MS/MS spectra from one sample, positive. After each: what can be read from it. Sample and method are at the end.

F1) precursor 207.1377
strong (>30%): 119.0492 [C8H7O+ loss of C5H12O] 147.0440 147.1170 [C11H15+ loss of C2H4O2] 149.0959 [C10H13O+ loss of C3H6O] 164.0468 179.0704 207.1377 [C13H19O2+ (precursor)]
medium (5-30%): 69.0338 [C4H5O+ loss of C9H14O] 71.0494 [C4H7O+ loss of C9H12O] 79.0544 [C6H7+ loss of C7H12O2] 81.0699 [C6H9+ loss of C7H10O2] 91.0543 [C7H7+ loss of C6H12O2] 93.0697 [C7H9+ loss of C6H10O2] 95.0489 [C6H7O+ loss of C7H12O] 95.0854 [C7H11+ loss of C6H8O2] 99.0439 [C5H7O2+ loss of C8H12] 105.0698 [C8H9+ loss of C5H10O2] 107.0853 [C8H11+ loss of C5H8O2] 109.0649 [C7H9O+ loss of C6H10O] 119.0855 [C9H11+ loss of C4H8O2] 121.0646 [C8H9O+ loss of C5H10O] 121.1007 [C9H13+ loss of C4H6O2] 123.0439 [C7H7O2+ loss of C6H12] 123.0802 [C8H11O+ loss of C5H8O] 133.1013 [C10H13+ loss of C3H6O2] 136.0518 [C8H8O2+•] 137.0961 [C9H13O+ loss of C4H6O] 147.0804 [C10H11O+ loss of C3H8O] 149.0596 [C9H9O2+ loss of C4H10] 151.0752 [C9H11O2+ loss of C4H8] 161.0960 [C11H13O+ loss of C2H6O] 161.1322 [C12H17+ loss of CH2O2] 165.1271 [C11H17O+ loss of C2H2O] 189.0909 189.1272 [C13H17O+ loss of H2O] 192.0414
Annotation?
Ion formula C13H19O2+; adduct and structure open. It comes off at 3.8 min.

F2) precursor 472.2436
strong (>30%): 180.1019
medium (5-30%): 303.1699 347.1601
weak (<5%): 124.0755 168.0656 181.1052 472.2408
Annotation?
Tentative formulas, best first: C25H34N3O6+ 0.61. If right, neutral C25H33N3O6, [M+H]+. Under C25H34N3O6+: fragment formulas: 347.1601 C18H23N2O5+, 303.1699 C17H23N2O3+, 180.1019 C10H14NO2+, 168.0656 C8H10NO3+, 124.0755 C7H10NO+. It comes off at 3.8 min.

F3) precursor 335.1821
strong (>30%): 335.1835 [C17H28NaO5+ (precursor)]
medium (5-30%): 81.0700 [C6H9+] 99.0439 [C5H7O2+] 107.0856 [C8H11+] 109.0648 [C7H9O+] 125.0960 [C8H13O+] 133.1013 [C10H13+] 210.1129 317.1742
weak (<5%): 93.0698 [C7H9+] 95.0856 [C7H11+] 97.0650 [C6H9O+] 105.0698 [C8H9+] 107.0491 [C7H7O+] 109.1011 [C8H13+] 119.0854 [C9H11+] 121.0647 [C8H9O+] 121.1009 [C9H13+] 123.0805 [C8H11O+] 125.0595 [C7H9O2+] 135.0801 [C9H11O+] 137.0963 [C9H13O+ loss of C8H15NaO4] 139.0752 [C8H11O2+ loss of C9H17NaO3] 145.1012 [C11H13+ loss of C6H15NaO5] 147.0809 [C10H11O+ loss of C7H17NaO4] 147.1171 [C11H15+ loss of C6H13NaO5] 149.0962 [C10H13O+ loss of C7H15NaO4] 150.0913 153.0904 [C9H13O2+ loss of C8H15NaO3] 161.0956 [C11H13O+ loss of C6H15NaO4] 161.1326 [C12H17+ loss of C5H11NaO5] 163.1116 [C11H15O+ loss of C6H13NaO4] 166.0854 183.1155 191.1073 [C12H15O2+ loss of C5H13NaO3] 317.2104
Best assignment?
Ion formula probably C17H28NaO5+. The call may need more than this one scan. It comes off at 3.8 min.

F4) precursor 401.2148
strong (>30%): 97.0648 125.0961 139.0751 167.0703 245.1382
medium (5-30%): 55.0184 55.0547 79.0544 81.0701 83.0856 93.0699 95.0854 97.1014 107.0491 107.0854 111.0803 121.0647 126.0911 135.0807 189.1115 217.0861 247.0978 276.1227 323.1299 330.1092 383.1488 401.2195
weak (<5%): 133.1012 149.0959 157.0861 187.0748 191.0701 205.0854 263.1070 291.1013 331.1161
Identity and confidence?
Low-mass fragments fit 135.0807 C9H11O+, 126.0911 C7H12NO+, 125.0961 C8H13O+, 121.0647 C8H9O+, 111.0803 C7H11O+, 107.0854 C8H11+, 107.0491 C7H7O+, 97.1014 C7H13+, 97.0648 C6H9O+, 95.0854 C7H11+, 93.0699 C7H9+, 83.0856 C6H11+, 81.0701 C6H9+, 79.0544 C6H7+, 55.0547 C4H7+, 55.0184 C3H3O+. It comes off at 3.8 min.

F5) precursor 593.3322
strong (>30%): 166.0862 [C9H12NO2+] 345.1808 [C19H25N2O4+] 468.2489 [C26H34N3O5+ loss of C7H11NO] 593.3327 [C33H45N4O6+ (precursor)]
medium (5-30%): 55.0547 [C4H7+] 81.0699 [C6H9+] 83.0856 [C6H11+] 124.0758 [C7H10NO+] 126.0913 [C7H12NO+] 178.0863 [C10H12NO2+] 180.1017 [C10H14NO2+] 285.1600 [C17H21N2O2+] 344.1718 346.1848 470.2646 [C26H36N3O5+ loss of C7H9NO]
weak (<5%): 152.0707 [C8H10NO2+] 301.1547 [C17H21N2O3+] 469.2521
Which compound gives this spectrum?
Tentatively Urobilinogen, CCC1=C(C)C(Cc2[nH]c(Cc3[nH]c(CC4NC(=O)C(C)=C4CC)c(C)c3CCC(=O)O)c(CCC(=O)O)c2C)NC1=O (C33H44N4O6, [M+H]+). It comes off at 3.8 min.
Structure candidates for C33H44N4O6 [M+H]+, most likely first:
  Urobilinogen, CCC1=C(C)C(Cc2[nH]c(Cc3[nH]c(CC4NC(=O)C(C)=C4CC)c(C)c3CCC(=O)O)c(CCC(=O)O)c2C)NC1=O, p=0.54
  none of these, p=0.46

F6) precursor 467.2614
strong (>30%): 467.2616 [C23H40NaO8+ (precursor)]
medium (5-30%): 251.0891 [C11H16NaO5+] 251.1252 [C12H20NaO4+] 309.1668 [C15H26NaO5+ loss of C8H14O3] 351.1794
weak (<5%): 53.8937 97.0289 [C5H5O2+] 99.0440 [C5H7O2+] 103.9244 109.0648 [C7H9O+] 125.0960 [C8H13O+] 165.0908 [C10H13O2+] 207.0990 [C10H16NaO3+] 225.1110 242.3040 365.1974 444.0072
What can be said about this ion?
Ion formula probably C23H40NaO8+. This scan alone may not settle the call. It comes off at 3.8 min.

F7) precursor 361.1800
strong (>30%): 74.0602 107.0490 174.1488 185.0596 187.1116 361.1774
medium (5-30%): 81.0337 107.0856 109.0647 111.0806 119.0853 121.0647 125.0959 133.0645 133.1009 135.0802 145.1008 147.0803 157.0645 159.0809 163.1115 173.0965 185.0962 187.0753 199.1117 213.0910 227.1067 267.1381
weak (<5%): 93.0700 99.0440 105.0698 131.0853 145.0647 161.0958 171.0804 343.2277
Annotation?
Low-mass fragments fit 174.1488 C9H20NO2+, 163.1115 C11H15O+, 145.1008 C11H13+, 135.0802 C9H11O+, 133.1009 C10H13+, 125.0959 C8H13O+, 121.0647 C8H9O+, 119.0853 C9H11+, 111.0806 C7H11O+, 109.0647 C7H9O+, 107.0856 C8H11+, 107.0490 C7H7O+, 81.0337 C5H5O+, 74.0602 C3H8NO+. It comes off at 3.8 min.

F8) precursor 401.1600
strong (>30%): 97.0647 [C6H9O+] 97.1011 [C7H13+] 125.0959 [C8H13O+] 139.0753 [C8H11O2+] 167.0702 [C9H11O3+] 189.1119 [C9H17O4+] 245.1385
medium (5-30%): 55.0184 [C3H3O+] 55.0547 [C4H7+] 67.0544 [C5H7+] 79.0544 [C6H7+] 81.0701 [C6H9+] 83.0856 [C6H11+] 93.0700 [C7H9+] 95.0491 [C6H7O+] 95.0857 [C7H11+] 99.0439 [C5H7O2+] 107.0492 [C7H7O+] 107.0854 [C8H11+] 109.0649 [C7H9O+] 111.0804 [C7H11O+] 119.0856 [C9H11+] 121.0646 [C8H9O+] 126.0910 135.0806 [C9H11O+] 159.0811 [C11H11O+] 181.0857 [C10H13O3+] 187.0754 [C12H11O2+] 205.0860 [C12H13O3+ loss of C10H12O4] 217.0862 [C13H13O3+ loss of C9H12O4] 247.0975 276.1226 383.1494 [C22H23O6+ loss of H2O]
weak (<5%): 91.0542 [C7H7+] 111.0443 [C6H7O2+] 355.2595
What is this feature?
Likely formula C22H24O7 ([M+H]+, ion C22H25O7+). It comes off at 3.8 min.
Structure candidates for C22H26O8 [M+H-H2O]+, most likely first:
  syringaresinol, COc1cc(C2OCC3C(c4cc(OC)c(O)c(OC)c4)OCC23)cc(OC)c1O, p=0.10
  none of these, p=0.90

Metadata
Organism: Homo sapiens
MS platform: Q Exactive
Material: stool
Extract: ethanol-water (9:1)
Method: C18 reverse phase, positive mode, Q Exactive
Treatment: sleep restriction/sleep loss
Time: visit 2
Dataset: ONR Primary - Stool
